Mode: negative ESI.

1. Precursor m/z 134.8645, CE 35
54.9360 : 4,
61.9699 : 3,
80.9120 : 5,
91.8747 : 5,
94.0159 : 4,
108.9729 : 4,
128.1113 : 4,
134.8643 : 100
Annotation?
Likely inorganic or metal-containing ion. Confidence 0.65. tR 2.6 min.

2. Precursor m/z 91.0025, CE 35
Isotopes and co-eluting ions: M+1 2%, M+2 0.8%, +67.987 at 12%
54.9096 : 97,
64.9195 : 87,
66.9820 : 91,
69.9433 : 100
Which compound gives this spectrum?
Likely inorganic or metal-containing ion. Confidence 0.65. tR 3.1 min.

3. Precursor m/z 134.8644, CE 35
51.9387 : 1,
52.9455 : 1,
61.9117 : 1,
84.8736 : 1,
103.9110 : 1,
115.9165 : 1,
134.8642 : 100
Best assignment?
Likely inorganic or metal-containing ion. Confidence 0.65. tR 3.6 min.

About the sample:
MS platform: Thermo Q Exactive Orbitrap
Method: HILIC, negative ion mode
Run type: blank
Study: Metabolomic analysis of Axon Regeneration in Xenopus laevis Tectum
Accession: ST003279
